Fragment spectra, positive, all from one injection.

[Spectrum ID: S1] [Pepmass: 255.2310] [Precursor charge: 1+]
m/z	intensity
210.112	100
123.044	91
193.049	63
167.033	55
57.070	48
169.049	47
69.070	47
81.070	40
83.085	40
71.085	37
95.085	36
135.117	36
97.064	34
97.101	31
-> Composition C16H31O2+; not identified further. Eluted at 1.8 min.

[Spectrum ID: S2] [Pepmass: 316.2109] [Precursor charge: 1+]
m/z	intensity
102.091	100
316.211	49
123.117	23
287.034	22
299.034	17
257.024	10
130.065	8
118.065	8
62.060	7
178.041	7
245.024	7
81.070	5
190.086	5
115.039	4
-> [M+H]+ of C16H29NO5; a weak lead is COC(=O)CCC(=O)OCCN1C(C)(C)CC(O)CC1(C)C or something close to it. Eluted at 1.8 min.
Possible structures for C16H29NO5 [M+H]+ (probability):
COC(=O)CCC(=O)OCCN1C(C)(C)CC(O)CC1(C)C 0.12
C=C(CC(=O)OC)OOCCN1C(C)(C)CC(O)CC1(C)C 0.03
something else 0.85
Peaks:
62.060 C2H8NO+
81.070 C6H9+
102.091 C5H12NO+
118.065 C8H8N+ (C8H22O5 lost)
123.117 C9H15+ (C7H15NO5 lost)
130.065 C9H8N+ (C7H22O5 lost)
316.211 precursor

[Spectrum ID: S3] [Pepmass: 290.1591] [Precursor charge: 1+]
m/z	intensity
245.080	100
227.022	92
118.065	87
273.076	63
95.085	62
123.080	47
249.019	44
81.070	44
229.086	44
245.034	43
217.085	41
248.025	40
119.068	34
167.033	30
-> Composition C13H24NO6+; not identified further. This scan alone may not settle the call. Some main peaks are unassigned, so the spectrum may be mixed. Eluted at 1.9 min.

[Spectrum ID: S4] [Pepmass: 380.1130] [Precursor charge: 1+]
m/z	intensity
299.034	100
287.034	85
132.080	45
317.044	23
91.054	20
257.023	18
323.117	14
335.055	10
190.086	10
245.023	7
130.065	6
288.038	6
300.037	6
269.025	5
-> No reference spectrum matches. Candidate ion formulas, none certain: C21H18NO6+, score 0.12. Fragments with one fitting formula: 132.080 C9H10N+, 130.065 C9H8N+, 91.054 C7H7+. Possible markers: 91.054 (benzyl or tropylium). Eluted at 1.9 min.

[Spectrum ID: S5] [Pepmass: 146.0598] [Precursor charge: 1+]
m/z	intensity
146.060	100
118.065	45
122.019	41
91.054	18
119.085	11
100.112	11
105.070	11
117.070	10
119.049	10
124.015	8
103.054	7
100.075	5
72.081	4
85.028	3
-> Ion formula probably C9H8NO+. Eluted at 1.9 min.

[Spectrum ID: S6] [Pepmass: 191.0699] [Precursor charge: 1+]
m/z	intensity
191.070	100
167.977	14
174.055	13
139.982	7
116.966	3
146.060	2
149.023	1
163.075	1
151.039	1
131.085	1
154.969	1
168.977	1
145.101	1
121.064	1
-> Ion formula probably C11H11O3+. This scan alone may not settle the call. Eluted at 1.9 min.

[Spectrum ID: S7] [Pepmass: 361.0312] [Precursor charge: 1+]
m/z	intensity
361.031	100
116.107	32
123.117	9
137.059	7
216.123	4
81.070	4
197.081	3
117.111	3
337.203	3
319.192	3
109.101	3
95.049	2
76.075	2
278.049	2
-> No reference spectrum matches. No confident formula. Fragments with one fitting formula: 137.059 C8H9O2+, 123.117 C9H15+, 116.107 C6H14NO+, 109.101 C8H13+, 95.049 C6H7O+, 81.070 C6H9+, 76.075 C3H10NO+. Eluted at 1.9 min.

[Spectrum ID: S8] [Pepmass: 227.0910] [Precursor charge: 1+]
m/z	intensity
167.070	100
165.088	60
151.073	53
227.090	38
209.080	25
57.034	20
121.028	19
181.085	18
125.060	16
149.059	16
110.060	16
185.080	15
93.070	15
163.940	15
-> Likely formula C11H14O5 ([M+H]+, ion C11H15O5+). This scan alone may not settle the call. Eluted at 1.9 min.
Peaks:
57.034 C3H5O+ (C8H10O4 lost)
93.070 C7H9+ (C4H6O5 lost)
121.028 C7H5O2+ (C4H10O3 lost)
125.060 C7H9O2+ (C4H6O3 lost)
149.059 C9H9O2+ (C2H6O3 lost)
167.070 C9H11O3+ (C2H4O2 lost)
181.085 C10H13O3+ (CH2O2 lost)
185.080 C9H13O4+ (C2H2O lost)
209.080 C11H13O4+ (H2O lost)
227.090 precursor

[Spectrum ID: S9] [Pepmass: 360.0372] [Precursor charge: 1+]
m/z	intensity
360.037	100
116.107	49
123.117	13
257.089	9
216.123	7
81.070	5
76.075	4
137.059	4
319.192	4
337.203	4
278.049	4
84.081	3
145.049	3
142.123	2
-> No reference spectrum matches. Candidate ion formulas, none certain: C13H14NO9S+, score 0.33. Fragments with one fitting formula: 145.049 C6H9O4+, 137.059 C8H9O2+, 123.117 C9H15+, 116.107 C6H14NO+, 84.081 C5H10N+, 81.070 C6H9+, 76.075 C3H10NO+. Eluted at 1.9 min.

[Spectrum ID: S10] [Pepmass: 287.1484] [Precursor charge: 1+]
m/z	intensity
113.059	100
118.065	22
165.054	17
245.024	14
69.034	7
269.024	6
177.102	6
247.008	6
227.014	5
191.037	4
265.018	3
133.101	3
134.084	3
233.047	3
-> Tentatively C=C(C)C(=O)OCCOCCOCCOC(=O)C(=C)C (C14H22O6, [M+H]+). Eluted at 2.0 min.
Possible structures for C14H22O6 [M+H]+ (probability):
C=C(C)C(=O)OCCOCCOCCOC(=O)C(=C)C 0.61
something else 0.39
Peaks:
69.034 C4H5O+
113.059 C6H9O2+ (C8H14O4 lost)

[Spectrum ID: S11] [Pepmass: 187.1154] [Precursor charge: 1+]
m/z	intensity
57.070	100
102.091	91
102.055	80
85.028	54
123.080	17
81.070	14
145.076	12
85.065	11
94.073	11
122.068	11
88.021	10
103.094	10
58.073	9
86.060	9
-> Composition C9H16NO3+; not identified further. The selected precursor is its M+1 isotope peak. Eluted at 2.0 min.

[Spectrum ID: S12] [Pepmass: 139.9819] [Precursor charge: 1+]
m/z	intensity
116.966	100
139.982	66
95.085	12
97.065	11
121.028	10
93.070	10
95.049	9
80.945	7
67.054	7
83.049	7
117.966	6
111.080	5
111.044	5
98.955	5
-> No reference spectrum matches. No confident formula. Eluted at 2.0 min.

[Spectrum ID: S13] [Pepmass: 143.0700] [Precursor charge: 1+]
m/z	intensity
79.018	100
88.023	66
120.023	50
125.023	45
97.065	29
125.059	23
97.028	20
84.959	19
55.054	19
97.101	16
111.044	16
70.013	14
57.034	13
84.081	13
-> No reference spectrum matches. No confident formula. Mass differences fit H2O to 125.059, CH4O to 111.044, CH2O2 to 97.065, C2H6O to 97.028. Fragments with one fitting formula: 125.059 C7H9O2+, 111.044 C6H7O2+, 97.065 C6H9O+, 97.028 C5H5O2+, 57.034 C3H5O+, 55.054 C4H7+. Eluted at 2.0 min.

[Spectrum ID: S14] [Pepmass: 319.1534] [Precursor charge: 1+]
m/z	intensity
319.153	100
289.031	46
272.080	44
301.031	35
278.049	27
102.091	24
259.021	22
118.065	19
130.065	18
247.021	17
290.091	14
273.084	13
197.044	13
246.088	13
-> Composition C18H23O5+; not identified further. This scan alone may not settle the call. Some main peaks are unassigned, so the spectrum may be mixed. Eluted at 2.0 min.

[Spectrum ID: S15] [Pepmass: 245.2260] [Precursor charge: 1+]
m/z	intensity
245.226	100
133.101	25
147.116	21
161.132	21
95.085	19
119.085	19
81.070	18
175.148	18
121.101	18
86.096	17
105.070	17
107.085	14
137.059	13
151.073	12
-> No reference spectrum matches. No confident formula. Fragments with one fitting formula: 161.132 C12H17+, 147.116 C11H15+, 133.101 C10H13+, 119.085 C9H11+, 107.085 C8H11+, 105.070 C8H9+, 95.085 C7H11+, 81.070 C6H9+. Eluted at 2.0 min.

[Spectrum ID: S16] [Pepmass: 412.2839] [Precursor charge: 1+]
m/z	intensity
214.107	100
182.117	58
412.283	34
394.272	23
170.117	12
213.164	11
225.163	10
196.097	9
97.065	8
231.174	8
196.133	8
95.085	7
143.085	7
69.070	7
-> Composition C26H38NO3+; not identified further. Class: Prenol lipids. Eluted at 2.0 min.
Peaks:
69.070 C5H9+
95.085 C7H11+
97.065 C6H9O+
143.085 C11H11+
170.117 C9H16NO2+
182.117 C10H16NO2+
196.097 C10H14NO3+
196.133 C11H18NO2+
213.164 C16H21+ (C10H17NO3 lost)
225.163 C17H21+ (C9H17NO3 lost)
231.174 C16H23O+ (C10H15NO2 lost)
394.272 C26H36NO2+ (H2O lost)
412.283 precursor

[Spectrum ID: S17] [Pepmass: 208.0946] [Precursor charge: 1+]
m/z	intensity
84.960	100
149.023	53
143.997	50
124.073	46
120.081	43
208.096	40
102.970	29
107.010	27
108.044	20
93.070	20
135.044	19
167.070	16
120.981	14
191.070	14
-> Ion formula probably C9H15NNaO3+. The call may need more than this one scan. Eluted at 2.0 min.

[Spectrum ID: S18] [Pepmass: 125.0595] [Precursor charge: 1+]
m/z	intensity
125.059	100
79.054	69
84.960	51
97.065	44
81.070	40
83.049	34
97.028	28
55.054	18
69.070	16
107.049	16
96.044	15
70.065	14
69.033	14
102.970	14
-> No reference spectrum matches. No confident formula. Mass differences fit CO to 97.065, C2H2O to 83.049, CO2 to 81.070, CH2O2 to 79.054. Fragments with one fitting formula: 107.049 C7H7O+, 97.065 C6H9O+, 97.028 C5H5O2+, 96.044 C5H6NO+, 83.049 C5H7O+, 81.070 C6H9+, 79.054 C6H7+, 69.070 C5H9+, 69.033 C4H5O+, 55.054 C4H7+. Eluted at 2.0 min.

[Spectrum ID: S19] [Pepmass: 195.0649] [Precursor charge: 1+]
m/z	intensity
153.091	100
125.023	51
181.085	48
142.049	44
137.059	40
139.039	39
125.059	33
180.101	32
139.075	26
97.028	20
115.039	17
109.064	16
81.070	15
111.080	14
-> Likely formula C10H10O4 ([M+H]+, ion C10H11O4+). Eluted at 2.0 min.
Peaks:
81.070 C6H9+ (C4H2O4 lost)
97.028 C5H5O2+ (C5H6O2 lost)
109.064 C7H9O+ (C3H2O3 lost)
111.080 C7H11O+ (C3O3 lost)
115.039 C5H7O3+ (C5H4O lost)
125.023 C6H5O3+ (C4H6O lost)
125.059 C7H9O2+ (C3H2O2 lost)
137.059 C8H9O2+ (C2H2O2 lost)
139.039 C7H7O3+ (C3H4O lost)
139.075 C8H11O2+ (C2O2 lost)

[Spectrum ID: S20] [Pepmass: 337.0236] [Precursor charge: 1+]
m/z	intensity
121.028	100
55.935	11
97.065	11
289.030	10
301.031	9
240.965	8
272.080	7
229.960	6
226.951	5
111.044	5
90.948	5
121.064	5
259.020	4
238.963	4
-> Reads as iron adduct ion (FeC13H15NO6+). This scan alone may not settle the call. Eluted at 2.0 min.

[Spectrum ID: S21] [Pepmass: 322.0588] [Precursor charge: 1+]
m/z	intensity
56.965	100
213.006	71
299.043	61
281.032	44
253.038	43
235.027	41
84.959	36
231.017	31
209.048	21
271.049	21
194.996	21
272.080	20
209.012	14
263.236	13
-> Reads as calcium adduct ion (CaC13H16NO6+). Eluted at 2.0 min.

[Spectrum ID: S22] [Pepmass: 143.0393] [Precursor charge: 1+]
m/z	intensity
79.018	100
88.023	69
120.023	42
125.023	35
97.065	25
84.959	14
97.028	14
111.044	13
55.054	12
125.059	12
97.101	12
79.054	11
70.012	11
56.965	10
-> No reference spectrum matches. No confident formula. Fragments with one fitting formula: 97.065 C6H9O+, 79.054 C6H7+. Eluted at 2.0 min.

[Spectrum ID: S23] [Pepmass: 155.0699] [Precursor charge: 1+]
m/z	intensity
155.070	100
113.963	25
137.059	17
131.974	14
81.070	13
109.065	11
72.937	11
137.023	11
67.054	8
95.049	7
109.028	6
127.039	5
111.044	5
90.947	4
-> Likely formula C8H10O3 ([M+H]+, ion C8H11O3+). Eluted at 2.1 min.
Peaks:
67.054 C5H7+ (C3H4O3 lost)
81.070 C6H9+ (C2H2O3 lost)
95.049 C6H7O+ (C2H4O2 lost)
109.028 C6H5O2+ (C2H6O lost)
109.065 C7H9O+ (CH2O2 lost)
111.044 C6H7O2+ (C2H4O lost)
127.039 C6H7O3+ (C2H4 lost)
137.059 C8H9O2+ (H2O lost)
155.070 precursor

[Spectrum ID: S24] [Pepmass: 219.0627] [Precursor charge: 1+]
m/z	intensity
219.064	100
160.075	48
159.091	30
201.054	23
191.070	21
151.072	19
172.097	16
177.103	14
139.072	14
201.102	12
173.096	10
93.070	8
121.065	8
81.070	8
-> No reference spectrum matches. No confident formula. Fragments with one fitting formula: 121.065 C8H9O+, 93.070 C7H9+, 81.070 C6H9+. Eluted at 2.1 min.

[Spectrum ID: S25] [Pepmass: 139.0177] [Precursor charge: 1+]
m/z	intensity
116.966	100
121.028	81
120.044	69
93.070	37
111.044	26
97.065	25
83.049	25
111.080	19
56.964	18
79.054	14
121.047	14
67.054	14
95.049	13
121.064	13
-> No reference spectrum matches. No confident formula. Eluted at 2.1 min.

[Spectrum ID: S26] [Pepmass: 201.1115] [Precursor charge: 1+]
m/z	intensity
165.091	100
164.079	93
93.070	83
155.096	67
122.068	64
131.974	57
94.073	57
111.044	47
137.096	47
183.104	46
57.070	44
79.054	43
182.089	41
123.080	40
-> Likely formula C10H16O4 ([M+H]+, ion C10H17O4+). Eluted at 2.2 min.

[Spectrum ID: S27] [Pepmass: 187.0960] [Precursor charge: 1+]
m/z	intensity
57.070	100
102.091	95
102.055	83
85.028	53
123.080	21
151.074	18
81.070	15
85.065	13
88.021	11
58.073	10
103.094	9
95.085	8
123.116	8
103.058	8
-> Ion formula probably C9H15O4+. Eluted at 2.2 min.

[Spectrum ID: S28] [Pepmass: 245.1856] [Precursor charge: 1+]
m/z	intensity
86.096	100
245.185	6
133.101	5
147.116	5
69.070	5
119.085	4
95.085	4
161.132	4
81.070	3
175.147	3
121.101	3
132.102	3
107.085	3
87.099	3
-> Likely H-Leu-Ile-OH, CCC(C)C(NC(=O)C(N)CC(C)C)C(=O)O or a close isomer (C12H24N2O3, [M+H]+). Class: Carboxylic acids and derivatives. Eluted at 2.2 min.
Possible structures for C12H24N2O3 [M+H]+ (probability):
H-Leu-Ile-OH, CCC(C)C(NC(=O)C(N)CC(C)C)C(=O)O 0.10
Leucylleucine, CC(C)CC(N)C(=O)NC(CC(C)C)C(=O)O 0.05
H-Ile-Leu-OH, CCC(C)C(N)C(=O)NC(CC(C)C)C(=O)O 0.05
Isoleucylisoleucine, CCC(C)C(N)C(=O)NC(C(=O)O)C(C)CC 0.04
something else 0.76
Peaks:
69.070 C5H9+ (C7H16N2O3 lost)
86.096 C5H12N+ (C7H13NO3 lost)
119.085 C9H11+ (C3H14N2O3 lost)
133.101 C10H13+ (C2H12N2O3 lost)
147.116 C11H15+ (CH10N2O3 lost)
245.185 precursor

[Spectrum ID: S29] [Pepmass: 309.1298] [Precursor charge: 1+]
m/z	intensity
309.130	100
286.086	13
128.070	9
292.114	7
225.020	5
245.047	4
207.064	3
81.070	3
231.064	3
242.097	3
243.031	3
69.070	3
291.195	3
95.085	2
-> Composition C14H22NaO6+; not identified further. This scan alone may not settle the call. Eluted at 2.2 min.

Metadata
Source: Alternaria
Acquired on: Q Exactive
Method: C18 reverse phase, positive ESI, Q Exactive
Extract: ethyl acetate
Time: 3 weeks
Material: fungal culture extract
Project: Chemical and Genetic Fungal Diversity
